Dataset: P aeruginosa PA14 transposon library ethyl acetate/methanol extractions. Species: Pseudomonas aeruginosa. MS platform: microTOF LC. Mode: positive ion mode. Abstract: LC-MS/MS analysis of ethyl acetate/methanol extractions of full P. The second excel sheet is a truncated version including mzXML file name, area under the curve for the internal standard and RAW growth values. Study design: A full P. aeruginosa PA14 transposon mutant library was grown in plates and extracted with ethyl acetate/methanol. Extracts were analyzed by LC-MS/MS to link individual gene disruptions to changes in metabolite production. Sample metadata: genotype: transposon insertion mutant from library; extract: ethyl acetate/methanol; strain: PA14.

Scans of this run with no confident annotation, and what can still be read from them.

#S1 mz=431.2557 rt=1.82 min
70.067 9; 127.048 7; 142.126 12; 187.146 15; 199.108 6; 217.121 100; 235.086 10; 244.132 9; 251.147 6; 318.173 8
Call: Tentative composition C19H35N4O7+. This scan alone may not settle the call. (p = 0.59)

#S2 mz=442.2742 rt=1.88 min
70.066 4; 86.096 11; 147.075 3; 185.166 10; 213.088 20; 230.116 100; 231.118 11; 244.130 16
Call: Likely formula C20H35N5O6 ([M+H]+, ion C20H36N5O6+). (p = 0.84).
Possible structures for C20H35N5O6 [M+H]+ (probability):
  CCC(C)C(N)C(=O)NC(C(=O)N1CCCC1C(=O)NC(CC(N)=O)C(=O)O)C(C)C (in silico) (6%)
  CC(C)CC(N)C(=O)NC(C(=O)N1CCCC1C(=O)NC(CC(N)=O)C(=O)O)C(C)C (in silico) (4%)
  not listed (90%)

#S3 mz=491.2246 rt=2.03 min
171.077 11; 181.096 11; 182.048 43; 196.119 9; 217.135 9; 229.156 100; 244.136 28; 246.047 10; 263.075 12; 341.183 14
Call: Tentative composition C20H35N4O8S+. (p = 0.64)

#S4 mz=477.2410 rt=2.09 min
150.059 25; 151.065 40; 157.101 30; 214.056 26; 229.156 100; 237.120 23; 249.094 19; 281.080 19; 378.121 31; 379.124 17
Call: Likely formula C20H36N4O7S ([M+H]+, ion C20H37N4O7S+). This scan alone may not settle the call. (p = 0.82).
Possible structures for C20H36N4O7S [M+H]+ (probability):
  CCC(C)C(NC(=O)C1CCCN1C(=O)C(CCS(C)=O)NC(=O)C(N)C(C)O)C(=O)O (in silico) (7%)
  CC(C)CC(NC(=O)C1CCCN1C(=O)C(CCS(C)=O)NC(=O)C(N)C(C)O)C(=O)O (in silico) (3%)
  not listed (90%)

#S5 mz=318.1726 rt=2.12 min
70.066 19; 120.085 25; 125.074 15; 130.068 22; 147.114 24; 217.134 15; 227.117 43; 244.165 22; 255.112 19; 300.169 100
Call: Tentative composition C18H24NO4+. This scan alone may not settle the call. Some main peaks are unassigned, so the spectrum may be mixed.

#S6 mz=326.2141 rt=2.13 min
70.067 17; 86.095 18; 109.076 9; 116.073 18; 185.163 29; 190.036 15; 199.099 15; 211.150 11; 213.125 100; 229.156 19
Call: Tentative composition C21H28NO2+. This scan alone may not settle the call. (p = 0.69)

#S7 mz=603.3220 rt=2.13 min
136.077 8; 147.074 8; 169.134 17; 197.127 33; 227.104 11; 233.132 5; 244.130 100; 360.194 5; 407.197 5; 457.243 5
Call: [M+H]+ of C29H42N6O8; probably CC(C)C(N)C(=O)N1CCCC1C(=O)NC(Cc1ccc(O)cc1)C(=O)N1CCCC1C(=O)NC(CCC(N)=O)C(=O)O or a near isomer. Class: Polypeptides. This scan alone may not settle the call. (p = 0.72).
Possible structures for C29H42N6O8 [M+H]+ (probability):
  CC(C)C(N)C(=O)N1CCCC1C(=O)NC(Cc1ccc(O)cc1)C(=O)N1CCCC1C(=O)NC(CCC(N)=O)C(=O)O (72%)
  not listed (28%)

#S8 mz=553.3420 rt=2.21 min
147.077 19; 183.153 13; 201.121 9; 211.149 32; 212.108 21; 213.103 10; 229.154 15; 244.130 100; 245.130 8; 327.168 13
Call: Likely formula C26H44N6O7 ([M+H]+, ion C26H45N6O7+). This scan alone may not settle the call. (p = 0.83).
Possible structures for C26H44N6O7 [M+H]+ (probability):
  CC(C)CC(N)C(=O)N1CCCC1C(=O)NC(C(=O)N1CCCC1C(=O)NC(CCC(N)=O)C(=O)O)C(C)C (30%)
  CCC(C)C(N)C(=O)N1CCCC1C(=O)NC(C(=O)N1CCCC1C(=O)NC(CCC(N)=O)C(=O)O)C(C)C (in silico) (5%)
  not listed (65%)

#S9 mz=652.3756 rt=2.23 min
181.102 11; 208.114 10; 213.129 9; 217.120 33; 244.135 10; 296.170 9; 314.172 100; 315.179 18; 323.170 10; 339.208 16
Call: Likely formula C30H49N7O9 ([M+H]+, ion C30H50N7O9+). This scan alone may not settle the call. (p = 0.81).
Possible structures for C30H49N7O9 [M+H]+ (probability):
  CC(C)CC(NC(=O)C1CCCN1C(=O)C(N)CCC(N)=O)C(=O)N1CCCC1C(=O)N1CCCC1C(=O)NC(C(=O)O)C(C)O (in silico) (11%)
  not listed (89%)

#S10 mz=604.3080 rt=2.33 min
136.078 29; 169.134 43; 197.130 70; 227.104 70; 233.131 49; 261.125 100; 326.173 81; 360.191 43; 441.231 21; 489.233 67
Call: [M+H]+ of C29H41N5O9; probably beta-casochemotide-1, CC(C)C(NC(=O)C1CCCN1C(=O)C(N)Cc1ccc(O)cc1)C(=O)NC(CCC(=O)O)C(=O)N1CCCC1C(=O)O or a near isomer. (p = 0.74).
Possible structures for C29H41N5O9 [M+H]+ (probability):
  beta-casochemotide-1, CC(C)C(NC(=O)C1CCCN1C(=O)C(N)Cc1ccc(O)cc1)C(=O)NC(CCC(=O)O)C(=O)N1CCCC1C(=O)O (74%)
  not listed (26%)

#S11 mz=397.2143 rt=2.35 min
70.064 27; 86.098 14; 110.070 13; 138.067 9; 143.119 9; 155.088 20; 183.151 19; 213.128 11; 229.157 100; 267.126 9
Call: Tentative composition C23H29N2O4+. This spectrum alone may not be enough to confirm it. (p = 0.54)

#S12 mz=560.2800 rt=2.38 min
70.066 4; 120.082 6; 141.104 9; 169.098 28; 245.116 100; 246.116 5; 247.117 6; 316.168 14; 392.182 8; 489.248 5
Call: Main product ions: 245.116 C15H17O3+, 169.098 C8H13N2O2+, 141.104 C7H13N2O+, 120.082 C8H10N+. [M+H]+ of C27H37N5O8; probably CC(N)C(=O)N1CCCC1C(=O)NC(Cc1ccccc1)C(=O)N1CCCC1C(=O)NC(CCC(=O)O)C(=O)O or a near isomer. (p = 0.73).
Possible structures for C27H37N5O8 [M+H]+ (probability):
  CC(N)C(=O)N1CCCC1C(=O)NC(Cc1ccccc1)C(=O)N1CCCC1C(=O)NC(CCC(=O)O)C(=O)O (73%)
  not listed (27%)

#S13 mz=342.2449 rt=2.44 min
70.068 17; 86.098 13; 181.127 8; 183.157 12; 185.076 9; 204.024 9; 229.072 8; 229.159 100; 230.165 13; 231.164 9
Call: Tentative composition C22H32NO2+. This scan alone may not settle the call. (p = 0.67)

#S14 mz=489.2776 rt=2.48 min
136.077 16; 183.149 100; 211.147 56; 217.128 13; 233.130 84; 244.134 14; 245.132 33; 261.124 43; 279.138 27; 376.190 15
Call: [M+H]+ of C25H36N4O6; a weak lead is CC(C)CC(N)C(=O)N1CCCC1C(=O)NC(Cc1ccc(O)cc1)C(=O)N1CCCC1C(=O)O or something close to it. This scan alone may not settle the call. (p = 0.52).
Possible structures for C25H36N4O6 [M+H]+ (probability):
  CC(C)CC(N)C(=O)N1CCCC1C(=O)NC(Cc1ccc(O)cc1)C(=O)N1CCCC1C(=O)O (30%)
  CCC(C)C(N)C(=O)N1CCCC1C(=O)NC(Cc1ccc(O)cc1)C(=O)N1CCCC1C(=O)O (in silico) (5%)
  not listed (65%)

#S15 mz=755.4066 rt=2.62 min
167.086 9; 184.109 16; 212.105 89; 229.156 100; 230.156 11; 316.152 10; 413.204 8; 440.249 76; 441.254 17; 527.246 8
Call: Assigned ions: 230.156 C15H20NO+, 167.086 C13H11+. Likely formula C33H54N8O12 ([M+H]+, ion C33H55N8O12+). (p = 0.89)

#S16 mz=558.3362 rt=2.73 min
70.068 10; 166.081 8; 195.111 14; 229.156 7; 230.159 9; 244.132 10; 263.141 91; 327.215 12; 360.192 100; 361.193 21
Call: Tentative composition C29H44N5O6+. This scan alone may not settle the call. (p = 0.70).
Possible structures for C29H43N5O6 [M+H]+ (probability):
  CC(C)C(N)C(=O)NC(C(=O)N1CCCC1C(=O)N1CCCC1C(=O)NC(Cc1ccccc1)C(=O)O)C(C)C (49%)
  not listed (51%)

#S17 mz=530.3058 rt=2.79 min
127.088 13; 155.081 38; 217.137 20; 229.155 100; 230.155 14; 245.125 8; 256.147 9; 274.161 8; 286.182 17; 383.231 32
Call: Main product ions: 286.182 C18H24NO2+, 256.147 C15H18N3O+, 230.155 C15H20NO+, 229.155 C11H21N2O3+, 155.081 C7H11N2O2+, 127.088 C6H11N2O+. [M+H]+ of C27H39N5O6; a weak lead is CCC(C)C(NC(=O)C1CCCN1C(=O)CNC(=O)C1CCCN1C(=O)C(N)Cc1ccccc1)C(=O)O or something close to it. Class: Polypeptides. (p = 0.52).
Possible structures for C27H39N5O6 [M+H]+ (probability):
  CCC(C)C(NC(=O)C1CCCN1C(=O)CNC(=O)C1CCCN1C(=O)C(N)Cc1ccccc1)C(=O)O (36%)
  CC(C)CC(NC(=O)C1CCCN1C(=O)CNC(=O)C1CCCN1C(=O)C(N)Cc1ccccc1)C(=O)O (in silico) (8%)
  CCC(C)C(NC(=O)C1CCCN1C(=O)C(Cc1ccccc1)NC(=O)C1CCCN1C(=O)CN)C(=O)O (4%)
  not listed (52%)

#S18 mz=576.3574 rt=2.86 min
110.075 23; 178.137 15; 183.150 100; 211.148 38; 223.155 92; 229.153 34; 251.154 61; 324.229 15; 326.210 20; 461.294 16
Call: Likely formula C28H45N7O6 ([M+H]+, ion C28H46N7O6+). Class: Polypeptides. This scan alone may not settle the call. (p = 0.89).
Possible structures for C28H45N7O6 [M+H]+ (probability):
  CC(C)CC(NC(=O)C1CCCN1C(=O)C(CC(C)C)NC(=O)C(N)Cc1cnc[nH]1)C(=O)N1CCCC1C(=O)O (30%)
  CCC(C)C(NC(=O)C1CCCN1C(=O)C(NC(=O)C(N)Cc1cnc[nH]1)C(C)CC)C(=O)N1CCCC1C(=O)O (in silico) (3%)
  CCC(C)C(NC(=O)C(N)Cc1cnc[nH]1)C(=O)N1CCCC1C(=O)NC(CC(C)C)C(=O)N1CCCC1C(=O)O (in silico) (3%)
  not listed (64%)

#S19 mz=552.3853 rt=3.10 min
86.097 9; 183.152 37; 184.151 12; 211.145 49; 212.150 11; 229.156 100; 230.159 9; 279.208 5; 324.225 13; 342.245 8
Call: Assigned ions: 342.245 C22H32NO2+, 211.145 C11H19N2O2+, 86.097 C5H12N+. Likely formula C28H49N5O6 ([M+H]+, ion C28H50N5O6+). (p = 0.77).
Possible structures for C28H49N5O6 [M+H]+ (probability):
  CC(C)CC(N)C(=O)N1CCCC1C(=O)NC(CC(C)C)C(=O)N1CCCC1C(=O)NC(CC(C)C)C(=O)O (15%)
  CCC(C)C(N)C(=O)N1CCCC1C(=O)NC(C(=O)N1CCCC1C(=O)NC(C(=O)O)C(C)CC)C(C)CC (in silico) (3%)
  not listed (82%)

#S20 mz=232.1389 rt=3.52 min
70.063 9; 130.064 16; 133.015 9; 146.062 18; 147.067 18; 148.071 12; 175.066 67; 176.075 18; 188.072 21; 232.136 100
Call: Probably not a sample metabolite as such: calcium adduct ion, CaC13H22N+. This scan alone may not settle the call. (p = 0.58)

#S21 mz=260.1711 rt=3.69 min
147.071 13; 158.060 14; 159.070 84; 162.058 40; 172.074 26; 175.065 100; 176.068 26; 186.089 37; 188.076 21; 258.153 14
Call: Probably not a sample metabolite as such: calcium adduct ion, CaC15H26N+. (p = 0.82)

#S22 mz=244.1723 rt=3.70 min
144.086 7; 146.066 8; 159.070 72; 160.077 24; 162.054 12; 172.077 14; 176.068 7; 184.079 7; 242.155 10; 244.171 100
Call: Tentative composition C16H22NO+. This scan alone may not settle the call.

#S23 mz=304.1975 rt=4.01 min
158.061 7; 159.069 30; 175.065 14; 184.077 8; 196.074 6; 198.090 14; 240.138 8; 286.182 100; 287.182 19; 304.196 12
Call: Probably not a sample metabolite as such: calcium adduct ion, CaC17H30NO+. (p = 0.57)

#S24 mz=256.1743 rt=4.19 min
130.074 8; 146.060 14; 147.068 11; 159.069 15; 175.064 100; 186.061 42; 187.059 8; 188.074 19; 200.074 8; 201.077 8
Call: Probably not a sample metabolite as such: calcium adduct ion, CaC13H28O2+. (p = 0.89)

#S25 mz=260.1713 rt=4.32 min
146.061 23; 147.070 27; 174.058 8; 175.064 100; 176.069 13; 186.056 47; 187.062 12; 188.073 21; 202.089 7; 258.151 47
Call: Probably not a sample metabolite as such: calcium adduct ion, CaC15H26N+. This scan alone may not settle the call. (p = 0.72)

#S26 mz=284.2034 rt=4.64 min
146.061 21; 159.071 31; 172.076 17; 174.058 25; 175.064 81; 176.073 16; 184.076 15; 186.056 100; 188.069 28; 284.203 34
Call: Tentative composition C19H26NO+. This scan alone may not settle the call. Some main peaks are unassigned, so the spectrum may be mixed.

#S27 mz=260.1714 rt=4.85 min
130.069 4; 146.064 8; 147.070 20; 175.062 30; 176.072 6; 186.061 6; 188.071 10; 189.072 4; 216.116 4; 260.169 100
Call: Probably not a sample metabolite as such: calcium adduct ion, CaC15H26N+. This scan alone may not settle the call. (p = 0.66)

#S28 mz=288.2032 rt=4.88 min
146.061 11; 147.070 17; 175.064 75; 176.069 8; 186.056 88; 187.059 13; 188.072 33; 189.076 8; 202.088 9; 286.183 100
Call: Probably not a sample metabolite as such: calcium adduct ion, CaC17H30N+. (p = 0.56)

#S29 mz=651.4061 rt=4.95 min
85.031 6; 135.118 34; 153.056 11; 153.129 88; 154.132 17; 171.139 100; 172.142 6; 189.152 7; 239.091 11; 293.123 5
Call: [M+H]+ of C32H58O13; a weak lead is Rha-Rha-C10-C10, CCCCCCCC(CC(=O)O)OC(=O)CC(CCCCCCC)OC1OC(C)C(O)C(O)C1OC1OC(C)C(O)C(O)C1O or something close to it. (p = 0.50).
Possible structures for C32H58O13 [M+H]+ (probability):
  Rha-Rha-C10-C10, CCCCCCCC(CC(=O)O)OC(=O)CC(CCCCCCC)OC1OC(C)C(O)C(O)C1OC1OC(C)C(O)C(O)C1O (50%)
  CCCCCCCC(CC(=O)O)OC(=O)CC(CCCCCCC)OC1OC(C)C(O)C(OC2OC(C)C(O)C(O)C2O)C1O (8%)
  not listed (42%)

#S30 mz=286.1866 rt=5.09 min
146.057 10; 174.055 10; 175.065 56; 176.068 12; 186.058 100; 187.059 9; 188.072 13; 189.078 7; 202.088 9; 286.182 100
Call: Probably not a sample metabolite as such: calcium adduct ion, CaC15H29NNa+. (p = 0.79)

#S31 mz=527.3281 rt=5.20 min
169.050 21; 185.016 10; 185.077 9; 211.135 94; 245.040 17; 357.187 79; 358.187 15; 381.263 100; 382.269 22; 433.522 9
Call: [M+Na]+ of C26H48O9; a weak lead is Rha-C10-C10, CCCCCCCC(CC(=O)O)OC(=O)CC(CCCCCCC)OC1OC(C)C(O)C(O)C1O or something close to it. Class: Fatty Acyls. (p = 0.68).
Possible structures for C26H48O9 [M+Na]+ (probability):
  Rha-C10-C10, CCCCCCCC(CC(=O)O)OC(=O)CC(CCCCCCC)OC1OC(C)C(O)C(O)C1O (68%)
  CCCCCCCCC(OC(=O)CC(CCCCCCC)OC1OC(C)C(O)C(O)C1O)C(=O)O (4%)
  not listed (28%)

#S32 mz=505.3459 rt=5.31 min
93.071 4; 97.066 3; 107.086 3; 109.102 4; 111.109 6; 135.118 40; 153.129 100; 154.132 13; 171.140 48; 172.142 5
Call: [M+H]+ of C26H48O9; probably Rha-C10-C10, CCCCCCCC(CC(=O)O)OC(=O)CC(CCCCCCC)OC1OC(C)C(O)C(O)C1O or a near isomer. (p = 0.80).
Possible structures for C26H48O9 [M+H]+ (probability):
  Rha-C10-C10, CCCCCCCC(CC(=O)O)OC(=O)CC(CCCCCCC)OC1OC(C)C(O)C(O)C1O (80%)
  not listed (20%)

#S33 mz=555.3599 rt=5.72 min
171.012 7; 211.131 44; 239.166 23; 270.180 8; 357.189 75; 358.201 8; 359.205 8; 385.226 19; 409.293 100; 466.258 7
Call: [M+Na]+ of C28H52O9; a weak lead is CCCCCCCCCC(CC(=O)O)OC(=O)CC(CCCCCCC)OC1OC(C)C(O)C(O)C1O or something close to it. (p = 0.51).
Possible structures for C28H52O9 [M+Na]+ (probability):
  CCCCCCCCCC(CC(=O)O)OC(=O)CC(CCCCCCC)OC1OC(C)C(O)C(O)C1O (41%)
  CCCCCCCCCC(CC(=O)OC(CCCCCCC)CC(=O)O)OC1OC(C)C(O)C(O)C1O (14%)
  not listed (45%)

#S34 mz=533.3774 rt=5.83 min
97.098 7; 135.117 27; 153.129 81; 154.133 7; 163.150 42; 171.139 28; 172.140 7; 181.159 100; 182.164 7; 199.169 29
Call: [M+H]+ of C28H52O9; a weak lead is CCCCCCCCCC(CC(=O)OC(CCCCCCC)CC(=O)O)OC1OC(C)C(O)C(O)C1O or something close to it. (p = 0.52).
Possible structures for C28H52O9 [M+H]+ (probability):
  CCCCCCCCCC(CC(=O)OC(CCCCCCC)CC(=O)O)OC1OC(C)C(O)C(O)C1O (26%)
  CCCCCCCCCC(CC(=O)O)OC(=O)CC(CCCCCCC)OC1OC(C)C(O)C(O)C1O (18%)
  not listed (56%)
